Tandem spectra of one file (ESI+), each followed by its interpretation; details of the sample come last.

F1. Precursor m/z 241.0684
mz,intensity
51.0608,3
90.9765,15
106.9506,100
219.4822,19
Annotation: Ion formula probably C9H14NaO6+. Another ion of the same compound would help confirm this. Some main peaks are unassigned, so the spectrum may be mixed. Observed at 741 s.

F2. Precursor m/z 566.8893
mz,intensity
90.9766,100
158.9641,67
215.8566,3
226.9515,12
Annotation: Likely inorganic or metal-containing ion. Confidence 0.65. Observed at 758 s.

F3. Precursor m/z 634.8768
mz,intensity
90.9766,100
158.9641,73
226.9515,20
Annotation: Likely salt cluster ion: C9H9O18Na10+. Confidence 0.89. Observed at 759 s.

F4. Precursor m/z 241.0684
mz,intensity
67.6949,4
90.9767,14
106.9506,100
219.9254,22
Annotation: Ion formula probably C9H14NaO6+. Another ion of the same compound would help confirm this. Some main peaks are unassigned, so the spectrum may be mixed. Observed at 762 s.

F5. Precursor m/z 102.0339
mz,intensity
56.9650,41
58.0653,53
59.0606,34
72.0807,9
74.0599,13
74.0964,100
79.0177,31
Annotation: No formula scored well. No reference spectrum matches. Observed at 765 s.

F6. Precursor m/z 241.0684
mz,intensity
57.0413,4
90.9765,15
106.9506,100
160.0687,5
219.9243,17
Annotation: Composition C9H14NaO6+; not identified further. Another ion of the same compound would help confirm this. Some main peaks are unassigned, so the spectrum may be mixed. Observed at 772 s.

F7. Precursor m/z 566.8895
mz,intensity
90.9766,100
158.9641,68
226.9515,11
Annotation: Likely inorganic or metal-containing ion. Confidence 0.65. Observed at 799 s.

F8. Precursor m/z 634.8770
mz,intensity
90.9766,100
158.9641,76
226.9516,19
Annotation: Likely salt cluster ion: C9H9O18Na10+. Confidence 0.89. Observed at 812 s.

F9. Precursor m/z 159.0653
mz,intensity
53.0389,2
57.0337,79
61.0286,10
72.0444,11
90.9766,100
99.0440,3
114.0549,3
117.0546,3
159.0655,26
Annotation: Composition C7H11O4+; not identified further. This scan alone may not settle the call. Observed at 841 s.

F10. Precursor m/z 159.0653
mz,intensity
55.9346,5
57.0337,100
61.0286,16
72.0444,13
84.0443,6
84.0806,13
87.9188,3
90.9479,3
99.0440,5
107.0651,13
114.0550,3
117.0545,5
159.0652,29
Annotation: Small ions: 117.0545 C5H9O3+, 84.0443 C4H6NO+, 61.0286 C2H5O2+, 57.0337 C3H5O+. No formula scored well. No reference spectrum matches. Observed at 944 s.

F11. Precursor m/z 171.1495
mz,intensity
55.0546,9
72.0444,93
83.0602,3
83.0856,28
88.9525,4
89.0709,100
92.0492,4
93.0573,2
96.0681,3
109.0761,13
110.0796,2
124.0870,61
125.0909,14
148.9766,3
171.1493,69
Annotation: [M+H]+ of C9H18N2O; a weak lead is 3-Cyclohexyl-1,1-dimethylurea, CN(C)C(=O)NC1CCCCC1 or something close to it. Confidence 0.55. Observed at 1121 s.
Possible structures for C9H18N2O [M+H]+ (probability): 3-Cyclohexyl-1,1-dimethylurea, CN(C)C(=O)NC1CCCCC1 (0.32); none of these (0.68)
Peak assignments: 55.0546 C4H7+; 72.0444 C3H6NO+; 83.0856 C6H11+; 89.0709 C3H9N2O+; 92.0492 C6H6N+; 109.0761 C6H9N2+; 171.1493 C9H19N2O+ precursor

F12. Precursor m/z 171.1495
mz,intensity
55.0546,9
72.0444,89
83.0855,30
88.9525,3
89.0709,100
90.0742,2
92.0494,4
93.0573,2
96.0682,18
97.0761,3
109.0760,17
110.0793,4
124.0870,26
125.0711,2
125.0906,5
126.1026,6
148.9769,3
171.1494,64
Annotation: C9H19N2O+; most likely C9H18N2O as [M+H]+. No structure assigned. Confidence 0.87. Observed at 1142 s.
Possible structures for C9H18N2O [M+H]+ (probability): 3-Cyclohexyl-1,1-dimethylurea, CN(C)C(=O)NC1CCCCC1 (0.27); none of these (0.73)
Peak assignments: 55.0546 C4H7+; 72.0444 C3H6NO+; 83.0855 C6H11+; 89.0709 C3H9N2O+; 92.0494 C6H6N+; 109.0760 C6H9N2+; 171.1494 C9H19N2O+ precursor

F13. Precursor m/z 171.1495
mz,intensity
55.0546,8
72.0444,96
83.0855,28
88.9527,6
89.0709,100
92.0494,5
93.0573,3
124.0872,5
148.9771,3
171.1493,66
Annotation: C9H19N2O+; most likely C9H18N2O as [M+H]+. No structure assigned. Confidence 0.90. Observed at 1205 s.
Possible structures for C9H18N2O [M+H]+ (probability): 3-Cyclohexyl-1,1-dimethylurea, CN(C)C(=O)NC1CCCCC1 (0.28); none of these (0.72)
Peak assignments: 55.0546 C4H7+; 72.0444 C3H6NO+; 83.0855 C6H11+; 89.0709 C3H9N2O+; 92.0494 C6H6N+; 171.1493 C9H19N2O+ precursor

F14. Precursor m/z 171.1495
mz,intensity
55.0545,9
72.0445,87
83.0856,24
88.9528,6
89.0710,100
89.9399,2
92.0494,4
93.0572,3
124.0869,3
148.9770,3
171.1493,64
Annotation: C9H19N2O+; most likely C9H18N2O as [M+H]+. No structure assigned. Confidence 0.90. Observed at 1226 s.
Possible structures for C9H18N2O [M+H]+ (probability): 3-Cyclohexyl-1,1-dimethylurea, CN(C)C(=O)NC1CCCCC1 (0.28); none of these (0.72)
Peak assignments: 55.0545 C4H7+; 72.0445 C3H6NO+; 83.0856 C6H11+; 89.0710 C3H9N2O+; 171.1493 C9H19N2O+ precursor

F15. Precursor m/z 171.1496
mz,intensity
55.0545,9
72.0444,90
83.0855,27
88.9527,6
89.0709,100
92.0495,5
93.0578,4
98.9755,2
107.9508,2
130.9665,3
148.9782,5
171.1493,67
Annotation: C9H19N2O+; most likely C9H18N2O as [M+H]+. No structure assigned. Confidence 0.90. Observed at 1413 s.
Possible structures for C9H18N2O [M+H]+ (probability): 3-Cyclohexyl-1,1-dimethylurea, CN(C)C(=O)NC1CCCCC1 (0.28); none of these (0.72)
Peak assignments: 55.0545 C4H7+; 72.0444 C3H6NO+; 83.0855 C6H11+; 89.0709 C3H9N2O+; 92.0495 C6H6N+; 171.1493 C9H19N2O+ precursor

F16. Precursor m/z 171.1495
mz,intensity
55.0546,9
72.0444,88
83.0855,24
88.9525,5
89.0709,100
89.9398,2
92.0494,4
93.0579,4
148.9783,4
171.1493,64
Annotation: C9H19N2O+; most likely C9H18N2O as [M+H]+. No structure assigned. Confidence 0.90. Observed at 1454 s.
Possible structures for C9H18N2O [M+H]+ (probability): 3-Cyclohexyl-1,1-dimethylurea, CN(C)C(=O)NC1CCCCC1 (0.28); none of these (0.72)
Peak assignments: 55.0546 C4H7+; 72.0444 C3H6NO+; 83.0855 C6H11+; 89.0709 C3H9N2O+; 171.1493 C9H19N2O+ precursor

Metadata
Organism or sample type: Mus musculus
Preparation in this study: Untargeted LC-MS/MS in positive mode with inclusion-list MS2; plasma and retina extracts from newborn mice.
This injection: method: positive mode LC-MS/MS
Project: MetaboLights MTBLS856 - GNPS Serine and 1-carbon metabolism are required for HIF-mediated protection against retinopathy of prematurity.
Tags: GNPS Metabolomics MetaboLights
